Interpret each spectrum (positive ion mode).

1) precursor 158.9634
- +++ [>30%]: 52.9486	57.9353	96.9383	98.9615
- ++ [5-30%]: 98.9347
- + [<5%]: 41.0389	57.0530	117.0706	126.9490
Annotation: Reads as inorganic or metal-containing ion.

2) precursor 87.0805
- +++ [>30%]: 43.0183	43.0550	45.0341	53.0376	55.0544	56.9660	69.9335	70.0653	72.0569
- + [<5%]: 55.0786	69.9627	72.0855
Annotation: Neutral losses: CH4O to 55.0544, C3H6 to 45.0341. By mass alone: 55.0544 C4H7+.

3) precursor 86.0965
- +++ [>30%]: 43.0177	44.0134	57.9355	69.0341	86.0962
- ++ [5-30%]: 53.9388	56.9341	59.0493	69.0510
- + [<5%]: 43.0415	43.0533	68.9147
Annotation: Composition C5H12N+; not identified further. A better scan would help confirm this. Some main peaks are unassigned, so the spectrum may be mixed.

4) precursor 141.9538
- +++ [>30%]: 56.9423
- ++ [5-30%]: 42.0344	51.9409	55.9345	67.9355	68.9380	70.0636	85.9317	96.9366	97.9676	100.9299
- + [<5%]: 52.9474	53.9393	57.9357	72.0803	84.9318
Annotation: Reads as inorganic or metal-containing ion.

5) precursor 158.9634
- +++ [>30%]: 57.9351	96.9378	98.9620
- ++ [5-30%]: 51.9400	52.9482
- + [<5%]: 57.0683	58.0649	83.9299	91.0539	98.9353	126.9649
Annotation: Reads as inorganic or metal-containing ion.

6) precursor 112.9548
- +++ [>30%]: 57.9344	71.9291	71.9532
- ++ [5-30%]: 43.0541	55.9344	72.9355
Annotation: Reads as inorganic or metal-containing ion.

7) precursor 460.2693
- +++ [>30%]: 46.0657 [C2H8N+]	119.0853 [C9H11+]
- ++ [5-30%]: 90.9734	129.0543 [C6H9O3+]	135.0782	137.9116	256.9027	258.9256	323.8448	325.1302	325.7736	342.3115	367.8097	383.8612	427.8222
- + [<5%]: 91.9062	100.1111 [C6H14N+]	119.1268	180.8273	241.9250	368.7963	385.8833	414.2625 [C25H36NO4+]	415.1917	428.3655	428.8200
Annotation: Ion formula probably C26H38NO6+.

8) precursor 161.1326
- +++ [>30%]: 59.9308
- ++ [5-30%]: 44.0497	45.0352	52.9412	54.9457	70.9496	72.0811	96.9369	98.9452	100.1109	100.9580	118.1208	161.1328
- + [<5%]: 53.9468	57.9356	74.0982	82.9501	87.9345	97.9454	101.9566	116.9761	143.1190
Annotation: Unassigned.

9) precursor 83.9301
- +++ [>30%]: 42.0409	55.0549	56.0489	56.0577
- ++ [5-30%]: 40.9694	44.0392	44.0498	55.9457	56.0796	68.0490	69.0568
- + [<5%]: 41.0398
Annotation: Not annotated.

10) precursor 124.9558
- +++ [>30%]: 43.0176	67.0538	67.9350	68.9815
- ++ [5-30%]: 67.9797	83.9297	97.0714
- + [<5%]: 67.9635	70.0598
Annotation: Unassigned.

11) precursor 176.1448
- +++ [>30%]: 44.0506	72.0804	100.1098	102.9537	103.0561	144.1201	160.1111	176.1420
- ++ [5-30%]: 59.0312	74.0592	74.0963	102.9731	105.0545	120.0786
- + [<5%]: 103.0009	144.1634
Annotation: By mass alone: 74.0963 C4H12N+, 72.0804 C4H10N+.

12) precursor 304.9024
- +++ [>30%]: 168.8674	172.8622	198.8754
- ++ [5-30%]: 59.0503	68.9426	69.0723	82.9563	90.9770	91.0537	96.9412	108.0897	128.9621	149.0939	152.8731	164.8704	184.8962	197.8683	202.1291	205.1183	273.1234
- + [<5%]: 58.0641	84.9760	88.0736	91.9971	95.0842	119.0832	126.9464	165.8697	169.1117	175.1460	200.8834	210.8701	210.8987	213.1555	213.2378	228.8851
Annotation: Reads as inorganic or metal-containing ion.

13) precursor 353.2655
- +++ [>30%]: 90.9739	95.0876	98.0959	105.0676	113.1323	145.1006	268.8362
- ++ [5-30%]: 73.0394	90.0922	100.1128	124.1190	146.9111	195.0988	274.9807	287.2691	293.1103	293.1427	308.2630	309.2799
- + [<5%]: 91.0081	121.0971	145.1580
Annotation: By mass alone: 145.1006 C11H13+, 113.1323 C8H17+, 98.0959 C6H12N+, 73.0394 C2H5N2O+.

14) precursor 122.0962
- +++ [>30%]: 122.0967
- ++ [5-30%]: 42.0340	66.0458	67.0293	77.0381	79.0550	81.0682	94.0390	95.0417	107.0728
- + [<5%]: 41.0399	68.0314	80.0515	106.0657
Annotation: Composition C8H12N+; not identified further.

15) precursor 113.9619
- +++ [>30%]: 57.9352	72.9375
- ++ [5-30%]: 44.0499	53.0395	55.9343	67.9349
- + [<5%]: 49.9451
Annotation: Reads as inorganic or metal-containing ion.

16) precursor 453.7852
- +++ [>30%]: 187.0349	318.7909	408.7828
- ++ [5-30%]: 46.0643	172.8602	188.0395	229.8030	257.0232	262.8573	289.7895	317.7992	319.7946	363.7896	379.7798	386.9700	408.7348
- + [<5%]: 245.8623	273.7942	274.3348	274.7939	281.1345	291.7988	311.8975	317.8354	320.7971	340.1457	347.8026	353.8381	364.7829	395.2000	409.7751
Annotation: Reads as inorganic or metal-containing ion.

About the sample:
Organism: Homo sapiens
Acquired on: 6545 Q-TOF LC/MS
Title: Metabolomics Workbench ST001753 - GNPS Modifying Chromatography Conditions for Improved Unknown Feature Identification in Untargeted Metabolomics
Tags: GNPS
